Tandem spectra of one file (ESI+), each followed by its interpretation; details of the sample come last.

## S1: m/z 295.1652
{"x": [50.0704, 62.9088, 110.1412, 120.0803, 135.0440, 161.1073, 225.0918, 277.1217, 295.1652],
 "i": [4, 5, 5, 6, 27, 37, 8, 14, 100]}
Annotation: Fragments: 161.1073 C10H13N2+, 135.0440 C8H7O2+. Tentative composition C15H23N2O4+. (p = 0.68). Eluted at 110 s.

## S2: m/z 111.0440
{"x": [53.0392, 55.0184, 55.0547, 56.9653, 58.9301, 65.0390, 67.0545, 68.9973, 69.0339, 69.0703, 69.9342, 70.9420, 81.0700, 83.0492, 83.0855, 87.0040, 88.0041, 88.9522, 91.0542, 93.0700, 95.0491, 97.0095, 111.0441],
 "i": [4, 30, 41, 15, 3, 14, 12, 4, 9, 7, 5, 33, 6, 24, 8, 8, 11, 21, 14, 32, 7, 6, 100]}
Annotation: Mass differences fit CO to 83.0492, C2H2O to 69.0339, CO2 to 67.0545, CH2O2 to 65.0390. Ion formula C6H7O2+; adduct and structure open. Eluted at 120 s.

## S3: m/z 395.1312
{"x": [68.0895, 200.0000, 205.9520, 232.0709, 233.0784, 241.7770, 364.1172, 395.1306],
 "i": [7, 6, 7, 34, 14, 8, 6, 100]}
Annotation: Mass differences fit C6H10O5 to 233.0784. Ion C17H24NaO9+, likely [M+Na]+ of C17H24O9; structure open. A better scan would help confirm this. (p = 0.82). Eluted at 121 s.
Candidates for C17H24O9 [M+Na]+, with the chance of each: 0.12 Syringin, COc1cc(C=CCO)cc(OC)c1OC1OC(CO)C(O)C(O)C1O; 0.08 C=CCc1cc(OC)c(OC2OC(CO)C(O)C(O)C2O)c(OC)c1O (in silico); 0.05 COc1ccc(C=CCO)c(OC)c1OC1OC(CO)C(O)C(O)C1O; 0.04 COc1cc(C=CCO)c(OC)c(OC2OC(CO)C(O)C(O)C2O)c1; 0.71 something else

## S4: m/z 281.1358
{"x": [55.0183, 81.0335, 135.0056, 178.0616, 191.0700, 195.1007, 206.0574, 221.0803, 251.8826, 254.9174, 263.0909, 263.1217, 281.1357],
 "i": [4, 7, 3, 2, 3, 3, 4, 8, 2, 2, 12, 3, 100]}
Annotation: Tentative composition C13H22NaO5+. Another ion of the same compound would help confirm this. Eluted at 114 s.

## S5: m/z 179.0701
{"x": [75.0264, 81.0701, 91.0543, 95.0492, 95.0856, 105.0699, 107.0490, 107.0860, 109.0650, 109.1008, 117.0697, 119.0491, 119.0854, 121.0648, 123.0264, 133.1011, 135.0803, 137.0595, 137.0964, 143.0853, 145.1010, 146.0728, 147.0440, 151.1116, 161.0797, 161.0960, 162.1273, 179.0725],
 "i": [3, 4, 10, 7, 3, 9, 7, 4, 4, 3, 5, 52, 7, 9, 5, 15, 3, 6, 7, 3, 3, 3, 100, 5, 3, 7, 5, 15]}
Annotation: Mass differences fit CH4O to 147.0440, C2H4O2 to 119.0491. Main product ions: 147.0440 C9H7O2+, 121.0648 C8H9O+, 119.0491 C8H7O+, 105.0699 C8H9+, 95.0492 C6H7O+, 91.0543 C7H7+. [M+H]+ of C10H10O3; a weak lead is Methyl 4-hydroxycinnamate, COC(=O)C=Cc1ccc(O)cc1 or something close to it. (p = 0.53). Eluted at 103 s.
Candidates for C10H10O3 [M+H]+, with the chance of each: 0.39 Methyl 4-hydroxycinnamate, COC(=O)C=Cc1ccc(O)cc1; 0.07 Coniferyl aldehyde, COc1cc(C=CC=O)ccc1O; 0.54 something else

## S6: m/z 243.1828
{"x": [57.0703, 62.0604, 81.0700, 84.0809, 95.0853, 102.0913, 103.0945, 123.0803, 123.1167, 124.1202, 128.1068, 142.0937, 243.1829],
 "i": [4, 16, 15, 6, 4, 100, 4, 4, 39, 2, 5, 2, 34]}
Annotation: Fragments with one fitting formula: 128.1068 C7H14NO+, 123.1167 C9H15+, 102.0913 C5H12NO+, 84.0809 C5H10N+, 81.0700 C6H9+, 62.0604 C2H8NO+. No formula scored well. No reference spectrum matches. Eluted at 116 s.

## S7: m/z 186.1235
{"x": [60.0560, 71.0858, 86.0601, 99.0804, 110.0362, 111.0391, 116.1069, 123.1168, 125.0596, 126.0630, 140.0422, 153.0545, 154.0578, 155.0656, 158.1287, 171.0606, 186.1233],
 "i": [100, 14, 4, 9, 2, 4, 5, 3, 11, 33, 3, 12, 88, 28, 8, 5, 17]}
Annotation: Ion C8H16N3O2+, likely [M+H]+ of C8H15N3O2; structure open. Eluted at 122 s.

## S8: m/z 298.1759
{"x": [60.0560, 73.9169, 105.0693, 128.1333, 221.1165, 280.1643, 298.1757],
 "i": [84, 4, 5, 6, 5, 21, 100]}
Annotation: Mass differences fit H2O to 280.1643. Tentative composition C14H24N3O4+. A better scan would help confirm this. (p = 0.78). Eluted at 120 s.

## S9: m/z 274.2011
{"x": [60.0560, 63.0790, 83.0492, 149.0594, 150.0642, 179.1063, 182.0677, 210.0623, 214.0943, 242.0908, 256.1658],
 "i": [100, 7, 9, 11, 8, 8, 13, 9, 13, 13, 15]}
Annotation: Ion formula C14H28NO4+; adduct and structure open. A better scan would help confirm this. (p = 0.92). Eluted at 116 s.

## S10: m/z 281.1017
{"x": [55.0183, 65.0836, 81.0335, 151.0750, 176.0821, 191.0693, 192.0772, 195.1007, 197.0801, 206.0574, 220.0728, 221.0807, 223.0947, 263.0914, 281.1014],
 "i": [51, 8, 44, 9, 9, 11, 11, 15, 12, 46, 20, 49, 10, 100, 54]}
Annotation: Mass differences fit H2O to 263.0914, C2H4O2 to 221.0807, C3H2O3 to 195.1007. Ion formula C14H17O6+; adduct and structure open. A better scan would help confirm this. (p = 0.97). Eluted at 115 s.

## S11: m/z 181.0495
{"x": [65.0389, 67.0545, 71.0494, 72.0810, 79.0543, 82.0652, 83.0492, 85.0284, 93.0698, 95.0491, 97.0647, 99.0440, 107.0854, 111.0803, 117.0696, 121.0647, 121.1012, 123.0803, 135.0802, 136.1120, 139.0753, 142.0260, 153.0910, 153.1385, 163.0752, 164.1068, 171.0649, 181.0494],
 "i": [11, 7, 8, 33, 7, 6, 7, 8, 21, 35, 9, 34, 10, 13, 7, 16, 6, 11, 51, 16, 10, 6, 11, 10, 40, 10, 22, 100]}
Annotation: Mass differences fit C3H2O3 to 95.0491. Main product ions: 99.0440 C5H7O2+, 95.0491 C6H7O+, 93.0698 C7H9+. Ion formula C9H9O4+; adduct and structure open. Eluted at 119 s.

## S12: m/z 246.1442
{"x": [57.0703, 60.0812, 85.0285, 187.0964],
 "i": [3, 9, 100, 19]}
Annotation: Fragments: 187.0964 C9H15O4+, 85.0285 C4H5O2+, 60.0812 C3H10N+. Tentative composition C10H20N3O4+. (p = 0.52). Eluted at 102 s.

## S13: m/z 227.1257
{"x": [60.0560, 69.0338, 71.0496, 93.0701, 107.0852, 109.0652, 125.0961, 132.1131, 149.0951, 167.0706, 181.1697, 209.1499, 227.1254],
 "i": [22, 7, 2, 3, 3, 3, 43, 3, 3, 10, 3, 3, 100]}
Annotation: Tentative composition C10H20NaO4+. Another ion of the same compound would help confirm this. (p = 0.63). Eluted at 106 s.

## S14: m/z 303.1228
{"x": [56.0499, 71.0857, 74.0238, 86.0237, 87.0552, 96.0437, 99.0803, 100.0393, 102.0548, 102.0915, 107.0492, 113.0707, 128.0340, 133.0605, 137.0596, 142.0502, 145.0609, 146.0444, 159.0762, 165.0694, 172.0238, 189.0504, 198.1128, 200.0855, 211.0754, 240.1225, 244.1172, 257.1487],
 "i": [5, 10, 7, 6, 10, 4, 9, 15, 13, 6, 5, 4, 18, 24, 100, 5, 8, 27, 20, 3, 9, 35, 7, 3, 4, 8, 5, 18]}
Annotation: Ion formula C17H19O5+; adduct and structure open. A better scan would help confirm this. Some main peaks are unassigned, so the spectrum may be mixed. Eluted at 106 s.

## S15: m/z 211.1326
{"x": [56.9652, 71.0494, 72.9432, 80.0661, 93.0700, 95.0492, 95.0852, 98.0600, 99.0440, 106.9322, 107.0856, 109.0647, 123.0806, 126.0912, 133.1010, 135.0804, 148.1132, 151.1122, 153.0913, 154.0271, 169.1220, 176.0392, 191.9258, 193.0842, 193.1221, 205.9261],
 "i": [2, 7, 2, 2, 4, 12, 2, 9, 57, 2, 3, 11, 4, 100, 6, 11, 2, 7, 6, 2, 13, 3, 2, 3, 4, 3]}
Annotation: Mass differences fit C2H2O to 169.1220. Main product ions: 169.1220 C10H17O2+, 109.0647 C7H9O+, 99.0440 C5H7O2+, 95.0492 C6H7O+. Ion C12H19O3+, likely [M+H]+ of C12H18O3; structure open. (p = 0.71). Eluted at 113 s.

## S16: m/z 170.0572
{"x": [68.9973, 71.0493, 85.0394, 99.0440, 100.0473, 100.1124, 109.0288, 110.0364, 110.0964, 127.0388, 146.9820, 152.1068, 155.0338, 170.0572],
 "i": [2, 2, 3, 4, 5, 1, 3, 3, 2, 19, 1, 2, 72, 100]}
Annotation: [M+Na]+ of C9H9NO; a weak lead is 3-methyl-2-oxindole, CC1C(O)=Nc2ccccc21 or something close to it. Another ion of the same compound would help confirm this. (p = 0.59). Eluted at 123 s.

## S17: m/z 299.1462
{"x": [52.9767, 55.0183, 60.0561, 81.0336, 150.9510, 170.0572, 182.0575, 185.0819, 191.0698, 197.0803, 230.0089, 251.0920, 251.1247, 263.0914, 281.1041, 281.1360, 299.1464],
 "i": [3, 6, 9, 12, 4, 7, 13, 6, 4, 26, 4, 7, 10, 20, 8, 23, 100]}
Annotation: Mass differences fit H2O to 281.1360. Main product ions: 281.1360 C13H22NaO5+, 251.1247 C12H20NaO4+, 197.0803 C10H13O4+, 81.0336 C5H5O+, 55.0183 C3H3O+. Tentative composition C13H24NaO6+. (p = 0.74). Eluted at 117 s.

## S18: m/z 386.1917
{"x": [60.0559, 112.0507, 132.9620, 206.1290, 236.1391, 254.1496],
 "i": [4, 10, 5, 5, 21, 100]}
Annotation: Mass differences fit C5H8O4 to 254.1496. Assigned ions: 254.1496 C12H20N3O3+, 236.1391 C12H18N3O2+, 112.0507 C4H6N3O+. [M+H]+ of C17H27N3O7; a weak lead is CCCCC(CC)C(=O)ONc1ccn(C2OC(CO)C(O)C2O)c(=O)n1 or something close to it. Likely class: Pyrimidine nucleosides. (p = 0.50). Eluted at 109 s.

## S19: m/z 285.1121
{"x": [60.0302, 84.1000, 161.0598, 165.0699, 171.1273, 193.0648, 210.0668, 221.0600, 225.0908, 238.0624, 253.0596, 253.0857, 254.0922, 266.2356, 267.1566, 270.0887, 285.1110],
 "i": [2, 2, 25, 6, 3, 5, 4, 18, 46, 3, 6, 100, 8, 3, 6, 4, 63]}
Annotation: Mass differences fit CH4O to 253.0857, C2H4O2 to 225.0908. Main product ions: 253.0857 C16H13O3+, 225.0908 C15H13O2+, 221.0600 C15H9O2+, 193.0648 C14H9O+, 165.0699 C13H9+, 161.0598 C10H9O2+. [M+H-H2O]+ of C17H18O5; a weak lead is guaiacyl chalcone, COc1cc(C=CC(O)c2ccc(O)c(OC)c2)ccc1O or something close to it. (p = 0.51). Eluted at 122 s.
Candidates, with the chance of each: 0.48 guaiacyl chalcone, COc1cc(C=CC(O)c2ccc(O)c(OC)c2)ccc1O as [M+H-H2O]+; 0.04 COc1cc(C=C=Cc2ccc(O)c(OC)c2)ccc1O as [M+H]+; 0.48 something else

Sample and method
Source given for the study: environmental samples
Acquired on: Q Exactive
This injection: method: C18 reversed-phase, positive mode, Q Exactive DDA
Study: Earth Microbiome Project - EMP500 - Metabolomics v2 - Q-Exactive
